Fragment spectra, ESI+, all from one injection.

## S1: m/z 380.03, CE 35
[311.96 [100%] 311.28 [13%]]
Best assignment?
Reads as inorganic or metal-containing ion. This scan alone may not settle the call. (p = 0.78). tR 875 s.

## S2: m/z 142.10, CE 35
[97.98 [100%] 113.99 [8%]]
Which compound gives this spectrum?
Ion formula probably C6H12N3O+. This scan alone may not settle the call. tR 837 s.

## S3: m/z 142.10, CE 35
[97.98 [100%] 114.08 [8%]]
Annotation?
Ion formula probably C6H12N3O+. This scan alone may not settle the call. tR 844 s.

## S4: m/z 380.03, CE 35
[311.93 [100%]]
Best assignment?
Reads as inorganic or metal-containing ion. This scan alone may not settle the call. (p = 0.78). tR 848 s.

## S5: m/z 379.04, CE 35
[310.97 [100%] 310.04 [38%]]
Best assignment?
Reads as inorganic or metal-containing ion. This scan alone may not settle the call. (p = 0.78). tR 856 s.

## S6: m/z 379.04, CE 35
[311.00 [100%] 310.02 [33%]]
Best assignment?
Reads as inorganic or metal-containing ion. This scan alone may not settle the call. (p = 0.78). tR 850 s.

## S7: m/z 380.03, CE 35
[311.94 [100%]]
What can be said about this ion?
Reads as inorganic or metal-containing ion. This scan alone may not settle the call. (p = 0.78). tR 865 s.

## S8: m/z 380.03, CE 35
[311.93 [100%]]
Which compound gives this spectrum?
Reads as inorganic or metal-containing ion. This scan alone may not settle the call. (p = 0.78). tR 833 s.

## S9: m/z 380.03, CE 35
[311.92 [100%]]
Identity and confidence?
Reads as inorganic or metal-containing ion. This scan alone may not settle the call. (p = 0.78). tR 835 s.

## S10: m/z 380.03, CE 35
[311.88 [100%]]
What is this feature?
Reads as inorganic or metal-containing ion. This scan alone may not settle the call. (p = 0.78). tR 837 s.

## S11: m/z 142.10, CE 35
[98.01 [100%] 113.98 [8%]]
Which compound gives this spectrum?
Ion formula probably C6H12N3O+. tR 871 s.

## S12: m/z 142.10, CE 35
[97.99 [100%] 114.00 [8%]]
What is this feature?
Ion formula probably C6H12N3O+. This scan alone may not settle the call. tR 869 s.

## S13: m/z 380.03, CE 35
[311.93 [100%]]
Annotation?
Reads as inorganic or metal-containing ion. This scan alone may not settle the call. (p = 0.78). tR 869 s.

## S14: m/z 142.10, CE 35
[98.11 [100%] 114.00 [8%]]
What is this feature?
Ion formula probably C6H12N3O+. tR 850 s.

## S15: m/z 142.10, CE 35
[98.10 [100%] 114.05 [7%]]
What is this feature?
Ion formula probably C6H12N3O+. tR 866 s.

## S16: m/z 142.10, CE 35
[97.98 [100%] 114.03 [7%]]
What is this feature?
Ion formula probably C6H12N3O+. The spectrum may be mixed. tR 840 s.

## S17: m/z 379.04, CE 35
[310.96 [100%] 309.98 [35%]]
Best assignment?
Reads as inorganic or metal-containing ion. This scan alone may not settle the call. (p = 0.78). tR 865 s.

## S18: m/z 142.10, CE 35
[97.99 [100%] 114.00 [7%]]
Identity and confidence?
Ion formula probably C6H12N3O+. This scan alone may not settle the call. The spectrum may be mixed. tR 855 s.

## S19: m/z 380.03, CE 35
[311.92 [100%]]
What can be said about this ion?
Reads as inorganic or metal-containing ion. This scan alone may not settle the call. (p = 0.78). tR 873 s.

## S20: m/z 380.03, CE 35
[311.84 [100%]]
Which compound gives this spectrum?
Reads as inorganic or metal-containing ion. This scan alone may not settle the call. (p = 0.78). tR 842 s.

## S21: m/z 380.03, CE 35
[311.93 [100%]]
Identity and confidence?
Reads as inorganic or metal-containing ion. This scan alone may not settle the call. (p = 0.78). tR 844 s.

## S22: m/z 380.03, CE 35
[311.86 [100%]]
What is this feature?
Reads as inorganic or metal-containing ion. This scan alone may not settle the call. (p = 0.78). tR 846 s.

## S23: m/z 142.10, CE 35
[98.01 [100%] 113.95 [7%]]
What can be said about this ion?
Ion formula probably C6H12N3O+. This scan alone may not settle the call. tR 864 s.

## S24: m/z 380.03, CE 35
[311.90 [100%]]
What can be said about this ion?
Reads as inorganic or metal-containing ion. This scan alone may not settle the call. (p = 0.78). tR 871 s.

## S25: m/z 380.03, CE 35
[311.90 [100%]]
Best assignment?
Reads as inorganic or metal-containing ion. This scan alone may not settle the call. (p = 0.78). tR 864 s.

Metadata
Acquired on: LTQ-FT (Thermo Fisher Scientific)
Sample: blank or medium control
Dataset: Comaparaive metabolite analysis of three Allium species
